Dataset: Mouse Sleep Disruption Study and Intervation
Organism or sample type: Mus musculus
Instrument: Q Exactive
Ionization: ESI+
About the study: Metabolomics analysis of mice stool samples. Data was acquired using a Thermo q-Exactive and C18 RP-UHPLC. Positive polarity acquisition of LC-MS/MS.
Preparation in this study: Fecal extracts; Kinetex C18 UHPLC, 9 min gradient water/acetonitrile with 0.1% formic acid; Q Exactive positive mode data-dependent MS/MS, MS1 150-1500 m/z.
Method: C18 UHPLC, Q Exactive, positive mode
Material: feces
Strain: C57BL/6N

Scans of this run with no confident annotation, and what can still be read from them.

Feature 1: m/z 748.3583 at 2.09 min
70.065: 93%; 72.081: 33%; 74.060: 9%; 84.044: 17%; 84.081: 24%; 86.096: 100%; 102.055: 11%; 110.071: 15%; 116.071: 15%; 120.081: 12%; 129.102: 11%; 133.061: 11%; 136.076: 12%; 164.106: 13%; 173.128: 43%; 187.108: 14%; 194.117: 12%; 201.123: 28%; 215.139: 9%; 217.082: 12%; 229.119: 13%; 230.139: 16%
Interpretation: Low-mass fragments fit 116.071 C5H10NO2+, 102.055 C4H8NO2+, 86.096 C5H12N+, 84.081 C5H10N+, 84.044 C4H6NO+, 74.060 C3H8NO+, 72.081 C4H10N+, 70.065 C4H8N+. No confident formula. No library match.

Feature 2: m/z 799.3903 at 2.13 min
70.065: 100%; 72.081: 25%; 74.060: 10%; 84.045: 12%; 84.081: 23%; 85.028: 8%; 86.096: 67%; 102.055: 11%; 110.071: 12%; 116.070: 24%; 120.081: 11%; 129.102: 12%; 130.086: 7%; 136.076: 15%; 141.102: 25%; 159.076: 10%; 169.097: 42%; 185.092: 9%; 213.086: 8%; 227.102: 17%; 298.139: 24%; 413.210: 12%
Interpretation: Low-mass fragments fit 159.076 C6H11N2O3+, 116.070 C5H10NO2+, 110.071 C5H8N3+, 102.055 C4H8NO2+, 86.096 C5H12N+, 85.028 C4H5O2+, 84.081 C5H10N+, 84.045 C4H6NO+, 74.060 C3H8NO+, 72.081 C4H10N+, 70.065 C4H8N+. No confident formula. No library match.

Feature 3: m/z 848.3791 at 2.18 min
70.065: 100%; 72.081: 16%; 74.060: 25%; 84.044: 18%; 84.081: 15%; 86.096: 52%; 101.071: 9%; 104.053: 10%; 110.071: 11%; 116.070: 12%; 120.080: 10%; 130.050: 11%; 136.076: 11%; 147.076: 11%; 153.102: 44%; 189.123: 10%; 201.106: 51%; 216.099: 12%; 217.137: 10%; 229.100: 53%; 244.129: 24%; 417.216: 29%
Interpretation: Ion formula probably C34H58N9O14S+. (p = 0.69).
Peaks: 217.137 C10H21N2OS+ | 189.123 C8H17N2O3+ | 153.102 C8H13N2O+ | 147.076 C5H11N2O3+ | 136.076 C8H10NO+ | 130.050 C5H8NO3+ | 116.070 C5H10NO2+ | 110.071 C5H8N3+ | 104.053 C4H10NS+ | 101.071 C4H9N2O+ | 86.096 C5H12N+ | 84.081 C5H10N+ | 84.044 C4H6NO+ | 74.060 C3H8NO+ | 72.081 C4H10N+ | 70.065 C4H8N+

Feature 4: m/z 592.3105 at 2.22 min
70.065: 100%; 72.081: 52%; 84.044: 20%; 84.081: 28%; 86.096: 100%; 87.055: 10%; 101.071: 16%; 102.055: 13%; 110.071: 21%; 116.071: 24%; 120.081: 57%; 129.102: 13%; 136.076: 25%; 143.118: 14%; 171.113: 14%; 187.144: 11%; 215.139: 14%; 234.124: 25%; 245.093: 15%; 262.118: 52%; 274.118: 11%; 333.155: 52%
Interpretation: Low-mass fragments fit 116.071 C5H10NO2+, 102.055 C4H8NO2+, 101.071 C4H9N2O+, 87.055 C3H7N2O+, 86.096 C5H12N+, 84.081 C5H10N+, 84.044 C4H6NO+, 72.081 C4H10N+, 70.065 C4H8N+. No confident formula. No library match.

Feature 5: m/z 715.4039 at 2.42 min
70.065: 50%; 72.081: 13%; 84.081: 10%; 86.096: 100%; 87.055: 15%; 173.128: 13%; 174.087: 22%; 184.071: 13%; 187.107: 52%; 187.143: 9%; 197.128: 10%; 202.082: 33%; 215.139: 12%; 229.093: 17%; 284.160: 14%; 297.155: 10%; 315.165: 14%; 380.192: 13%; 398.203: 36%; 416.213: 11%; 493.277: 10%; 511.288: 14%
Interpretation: Low-mass fragments fit 87.055 C3H7N2O+, 86.096 C5H12N+, 84.081 C5H10N+, 72.081 C4H10N+, 70.065 C4H8N+. No confident formula. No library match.

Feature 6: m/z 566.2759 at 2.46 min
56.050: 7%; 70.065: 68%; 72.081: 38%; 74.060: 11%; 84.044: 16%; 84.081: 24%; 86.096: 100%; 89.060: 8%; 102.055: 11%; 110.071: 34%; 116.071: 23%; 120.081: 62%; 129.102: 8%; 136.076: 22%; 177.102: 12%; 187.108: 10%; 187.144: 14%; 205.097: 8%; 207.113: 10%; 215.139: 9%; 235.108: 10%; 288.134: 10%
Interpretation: Low-mass fragments fit 116.071 C5H10NO2+, 102.055 C4H8NO2+, 89.060 C4H9O2+, 86.096 C5H12N+, 84.081 C5H10N+, 84.044 C4H6NO+, 74.060 C3H8NO+, 72.081 C4H10N+, 70.065 C4H8N+, 56.050 C3H6N+. No confident formula. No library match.

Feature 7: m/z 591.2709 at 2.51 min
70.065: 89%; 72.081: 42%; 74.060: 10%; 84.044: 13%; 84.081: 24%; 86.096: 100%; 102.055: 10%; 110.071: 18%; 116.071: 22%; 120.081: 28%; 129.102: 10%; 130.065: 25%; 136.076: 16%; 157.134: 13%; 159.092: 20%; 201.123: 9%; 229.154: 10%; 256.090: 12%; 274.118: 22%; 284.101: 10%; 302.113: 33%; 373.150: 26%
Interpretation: Low-mass fragments fit 159.092 C10H11N2+, 157.134 C8H17N2O+, 130.065 C9H8N+, 116.071 C5H10NO2+, 102.055 C4H8NO2+, 86.096 C5H12N+, 84.081 C5H10N+, 84.044 C4H6NO+, 74.060 C3H8NO+, 72.081 C4H10N+, 70.065 C4H8N+. No confident formula. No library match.

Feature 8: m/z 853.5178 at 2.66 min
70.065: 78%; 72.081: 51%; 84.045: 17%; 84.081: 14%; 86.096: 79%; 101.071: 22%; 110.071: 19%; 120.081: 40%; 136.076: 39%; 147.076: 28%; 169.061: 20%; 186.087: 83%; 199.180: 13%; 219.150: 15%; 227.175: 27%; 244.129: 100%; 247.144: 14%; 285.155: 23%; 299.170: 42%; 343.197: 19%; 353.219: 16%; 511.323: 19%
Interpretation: Low-mass fragments fit 169.061 C7H9N2O3+, 147.076 C5H11N2O3+, 101.071 C4H9N2O+, 86.096 C5H12N+, 84.081 C5H10N+, 84.045 C4H6NO+, 72.081 C4H10N+, 70.065 C4H8N+. No confident formula. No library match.

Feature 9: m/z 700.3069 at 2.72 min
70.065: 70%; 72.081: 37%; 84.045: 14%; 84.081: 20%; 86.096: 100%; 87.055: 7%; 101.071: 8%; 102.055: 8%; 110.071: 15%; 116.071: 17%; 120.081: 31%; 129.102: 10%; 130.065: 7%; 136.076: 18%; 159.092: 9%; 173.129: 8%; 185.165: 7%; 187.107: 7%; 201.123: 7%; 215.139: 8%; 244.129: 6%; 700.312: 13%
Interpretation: Low-mass fragments fit 130.065 C9H8N+, 116.071 C5H10NO2+, 102.055 C4H8NO2+, 101.071 C4H9N2O+, 87.055 C3H7N2O+, 86.096 C5H12N+, 84.081 C5H10N+, 84.045 C4H6NO+, 72.081 C4H10N+, 70.065 C4H8N+. No confident formula. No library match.

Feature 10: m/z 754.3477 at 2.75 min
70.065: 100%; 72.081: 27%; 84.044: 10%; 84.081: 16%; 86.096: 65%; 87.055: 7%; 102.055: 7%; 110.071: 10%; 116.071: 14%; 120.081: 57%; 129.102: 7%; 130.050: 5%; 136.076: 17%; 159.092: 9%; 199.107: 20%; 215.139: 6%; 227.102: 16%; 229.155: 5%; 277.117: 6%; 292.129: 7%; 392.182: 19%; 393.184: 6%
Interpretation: Low-mass fragments fit 159.092 C10H11N2+, 130.050 C5H8NO3+, 116.071 C5H10NO2+, 102.055 C4H8NO2+, 87.055 C3H7N2O+, 86.096 C5H12N+, 84.081 C5H10N+, 84.044 C4H6NO+, 72.081 C4H10N+, 70.065 C4H8N+. No confident formula. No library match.

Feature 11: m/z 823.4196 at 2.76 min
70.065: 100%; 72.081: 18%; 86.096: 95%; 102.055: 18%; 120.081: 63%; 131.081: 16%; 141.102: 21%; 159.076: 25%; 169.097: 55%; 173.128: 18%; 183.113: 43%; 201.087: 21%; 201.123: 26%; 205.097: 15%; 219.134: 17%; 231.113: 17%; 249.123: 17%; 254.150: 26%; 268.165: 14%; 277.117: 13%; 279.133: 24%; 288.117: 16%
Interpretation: C37H59N8O13+; most likely C37H58N8O13 as [M+H]+. No structure assigned. (p = 0.77).
Peaks: 277.117 C14H17N2O4+ | 268.165 C13H22N3O3+ | 254.150 C12H20N3O3+ | 249.123 C13H17N2O3+ | 231.113 C13H15N2O2+ | 205.097 C11H13N2O2+ | 201.123 C9H17N2O3+ | 183.113 C9H15N2O2+ | 173.128 C8H17N2O2+ | 169.097 C8H13N2O2+ | 159.076 C6H11N2O3+ | 141.102 C7H13N2O+ | 131.081 C5H11N2O2+ | 102.055 C4H8NO2+ | 86.096 C5H12N+ | 72.081 C4H10N+ | 70.065 C4H8N+

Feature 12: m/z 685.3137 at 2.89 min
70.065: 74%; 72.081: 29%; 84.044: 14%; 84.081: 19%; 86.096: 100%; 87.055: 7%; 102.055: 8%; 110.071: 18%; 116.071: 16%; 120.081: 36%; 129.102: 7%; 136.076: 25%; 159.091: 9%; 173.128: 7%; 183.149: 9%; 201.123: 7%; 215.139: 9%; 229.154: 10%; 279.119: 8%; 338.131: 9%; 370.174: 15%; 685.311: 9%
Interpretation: Low-mass fragments fit 159.091 C10H11N2+, 116.071 C5H10NO2+, 102.055 C4H8NO2+, 87.055 C3H7N2O+, 86.096 C5H12N+, 84.081 C5H10N+, 84.044 C4H6NO+, 72.081 C4H10N+, 70.065 C4H8N+. Candidate ion formulas, none certain: C27H49N4O16+ 0.12. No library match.

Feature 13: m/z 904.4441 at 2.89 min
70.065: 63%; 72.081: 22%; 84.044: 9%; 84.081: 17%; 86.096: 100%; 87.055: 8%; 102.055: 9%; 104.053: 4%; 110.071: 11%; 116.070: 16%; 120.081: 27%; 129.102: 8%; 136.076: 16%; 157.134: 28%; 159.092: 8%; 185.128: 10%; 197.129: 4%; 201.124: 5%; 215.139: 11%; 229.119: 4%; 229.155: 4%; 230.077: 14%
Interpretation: Low-mass fragments fit 159.092 C10H11N2+, 157.134 C8H17N2O+, 136.076 C8H10NO+, 116.070 C5H10NO2+, 102.055 C4H8NO2+, 87.055 C3H7N2O+, 86.096 C5H12N+, 84.081 C5H10N+, 84.044 C4H6NO+, 72.081 C4H10N+, 70.065 C4H8N+. No confident formula. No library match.

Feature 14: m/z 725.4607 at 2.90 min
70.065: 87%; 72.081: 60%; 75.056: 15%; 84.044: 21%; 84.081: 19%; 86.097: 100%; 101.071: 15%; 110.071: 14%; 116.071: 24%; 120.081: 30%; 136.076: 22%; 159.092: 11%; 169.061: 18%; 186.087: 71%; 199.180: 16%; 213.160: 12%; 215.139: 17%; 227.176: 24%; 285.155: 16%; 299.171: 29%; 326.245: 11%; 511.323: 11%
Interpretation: Low-mass fragments fit 136.076 C8H10NO+, 116.071 C5H10NO2+, 101.071 C4H9N2O+, 86.097 C5H12N+, 84.081 C5H10N+, 84.044 C4H6NO+, 75.056 C2H7N2O+, 72.081 C4H10N+, 70.065 C4H8N+. No confident formula. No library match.

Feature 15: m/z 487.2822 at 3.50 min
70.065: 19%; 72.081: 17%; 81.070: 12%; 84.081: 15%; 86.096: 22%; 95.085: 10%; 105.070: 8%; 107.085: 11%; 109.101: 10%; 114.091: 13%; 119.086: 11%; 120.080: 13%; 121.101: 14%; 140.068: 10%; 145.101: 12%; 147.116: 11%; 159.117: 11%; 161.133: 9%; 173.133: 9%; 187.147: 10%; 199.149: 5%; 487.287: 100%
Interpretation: Low-mass fragments fit 173.133 C13H17+, 161.133 C12H17+, 159.117 C12H15+, 147.116 C11H15+, 145.101 C11H13+, 121.101 C9H13+, 119.086 C9H11+, 109.101 C8H13+, 107.085 C8H11+, 105.070 C8H9+, 95.085 C7H11+, 86.096 C5H12N+, 84.081 C5H10N+, 81.070 C6H9+, 72.081 C4H10N+, 70.065 C4H8N+. Candidate ion formulas, none certain: C24H43N2O6S+ 0.17. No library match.

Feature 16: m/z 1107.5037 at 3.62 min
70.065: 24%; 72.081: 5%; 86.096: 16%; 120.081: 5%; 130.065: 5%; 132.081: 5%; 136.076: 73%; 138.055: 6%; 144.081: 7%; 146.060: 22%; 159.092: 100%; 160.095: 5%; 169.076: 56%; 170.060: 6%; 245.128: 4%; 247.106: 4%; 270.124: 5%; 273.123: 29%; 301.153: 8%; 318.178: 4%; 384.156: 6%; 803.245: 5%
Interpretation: C56H71N10O14+; most likely C56H70N10O14 as [M+H]+. No structure assigned. (p = 0.74).
Peaks: 273.123 C15H17N2O3+ | 270.124 C15H16N3O2+ | 245.128 C14H17N2O2+ | 170.060 C11H8NO+ | 169.076 C11H9N2+ | 159.092 C10H11N2+ | 146.060 C9H8NO+ | 144.081 C10H10N+ | 138.055 C7H8NO2+ | 136.076 C8H10NO+ | 132.081 C9H10N+ | 130.065 C9H8N+ | 86.096 C5H12N+ | 72.081 C4H10N+ | 70.065 C4H8N+

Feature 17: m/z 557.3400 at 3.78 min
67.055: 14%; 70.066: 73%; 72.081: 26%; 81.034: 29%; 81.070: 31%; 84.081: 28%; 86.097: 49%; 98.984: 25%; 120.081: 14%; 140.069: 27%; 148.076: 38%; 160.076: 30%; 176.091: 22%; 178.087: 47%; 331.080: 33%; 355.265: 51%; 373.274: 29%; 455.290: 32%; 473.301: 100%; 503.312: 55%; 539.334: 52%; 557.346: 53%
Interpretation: Low-mass fragments fit 86.097 C5H12N+, 84.081 C5H10N+, 81.070 C6H9+, 81.034 C5H5O+, 72.081 C4H10N+, 70.066 C4H8N+, 67.055 C5H7+. No confident formula. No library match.

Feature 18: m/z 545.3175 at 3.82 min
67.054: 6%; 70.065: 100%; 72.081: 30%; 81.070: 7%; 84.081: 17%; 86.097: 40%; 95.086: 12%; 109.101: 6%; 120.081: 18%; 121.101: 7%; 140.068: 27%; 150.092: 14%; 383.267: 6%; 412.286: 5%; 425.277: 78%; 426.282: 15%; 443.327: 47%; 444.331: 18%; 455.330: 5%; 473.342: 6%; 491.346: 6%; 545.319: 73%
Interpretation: Ion formula probably C28H46N2NaO7+. This ion alone may not settle the call. (p = 0.87).
Peaks: 545.319 C28H46N2NaO7+ precursor | 412.286 C26H38NO3+ | 383.267 C22H36N2NaO2+ | 150.092 C9H12NO+ | 140.068 C5H11NNaO2+ | 121.101 C9H13+ | 109.101 C8H13+ | 95.086 C7H11+ | 86.097 C5H12N+ | 84.081 C5H10N+ | 81.070 C6H9+ | 72.081 C4H10N+ | 70.065 C4H8N+ | 67.054 C5H7+

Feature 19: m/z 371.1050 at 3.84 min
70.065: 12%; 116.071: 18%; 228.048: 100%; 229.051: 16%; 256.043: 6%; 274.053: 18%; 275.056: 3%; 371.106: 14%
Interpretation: Ion formula probably C19H19N2O4S+. Likely class: Carboxylic acids and derivatives. (p = 0.70).
Peaks: 371.106 C19H19N2O4S+ precursor | 274.053 C14H12NO3S+ | 256.043 C14H10NO2S+ | 228.048 C13H10NOS+ | 116.071 C5H10NO2+ | 70.065 C4H8N+

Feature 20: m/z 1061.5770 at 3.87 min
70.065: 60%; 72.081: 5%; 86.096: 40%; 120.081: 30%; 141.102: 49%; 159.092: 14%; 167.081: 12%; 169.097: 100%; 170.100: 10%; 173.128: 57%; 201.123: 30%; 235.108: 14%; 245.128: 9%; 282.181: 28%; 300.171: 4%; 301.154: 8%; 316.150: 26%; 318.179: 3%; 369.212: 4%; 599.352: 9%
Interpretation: Low-mass fragments fit 86.096 C5H12N+, 70.065 C4H8N+. No confident formula. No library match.

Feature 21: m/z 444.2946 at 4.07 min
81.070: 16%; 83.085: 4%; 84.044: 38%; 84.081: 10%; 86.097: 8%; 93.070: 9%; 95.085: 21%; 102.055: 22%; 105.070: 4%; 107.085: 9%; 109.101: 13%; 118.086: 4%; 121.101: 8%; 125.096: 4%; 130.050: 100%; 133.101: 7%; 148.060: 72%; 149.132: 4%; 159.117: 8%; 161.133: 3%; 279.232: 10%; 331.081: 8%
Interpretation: [M+H]+ of C23H41NO7; a weak lead is 2-(17-carboxyheptadecanoylamino)pentanedioic acid, O=C(O)CCCCCCCCCCCCCCCCC(=O)NC(CCC(=O)O)C(=O)O or something close to it. Likely class: Carboxylic acids and derivatives. (p = 0.52).
Structure candidates for C23H41NO7 [M+H]+, most likely first: 2-(17-carboxyheptadecanoylamino)pentanedioic acid, O=C(O)CCCCCCCCCCCCCCCCC(=O)NC(CCC(=O)O)C(=O)O: 0.17 | O=C(O)CCC(NC(=O)CCCCCCCC1OC1CCCCCCCCO)C(=O)O (in silico): 0.05 | CCCCCCC(O)CC1OC1CCCCCCCC(=O)NC(CCC(=O)O)C(=O)O (in silico): 0.04 | not listed: 0.74
Peaks: 279.232 C18H31O2+ | 159.117 C12H15+ | 148.060 C5H10NO4+ | 133.101 C10H13+ | 130.050 C5H8NO3+ | 121.101 C9H13+ | 109.101 C8H13+ | 107.085 C8H11+ | 102.055 C4H8NO2+ | 95.085 C7H11+ | 93.070 C7H9+ | 86.097 C5H12N+ | 84.081 C5H10N+ | 84.044 C4H6NO+ | 81.070 C6H9+

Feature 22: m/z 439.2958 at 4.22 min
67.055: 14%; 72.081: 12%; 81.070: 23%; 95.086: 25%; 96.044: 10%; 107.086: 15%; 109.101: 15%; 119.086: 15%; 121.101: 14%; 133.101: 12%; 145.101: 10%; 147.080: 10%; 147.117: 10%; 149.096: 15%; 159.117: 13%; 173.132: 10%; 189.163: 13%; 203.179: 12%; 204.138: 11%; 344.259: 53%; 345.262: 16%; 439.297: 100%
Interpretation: Low-mass fragments fit 173.132 C13H17+, 159.117 C12H15+, 147.117 C11H15+, 145.101 C11H13+, 133.101 C10H13+, 121.101 C9H13+, 119.086 C9H11+, 109.101 C8H13+, 107.086 C8H11+, 95.086 C7H11+, 81.070 C6H9+, 72.081 C4H10N+, 67.055 C5H7+. Candidate ion formulas, none certain: C27H39N2O3+ 0.29. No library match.
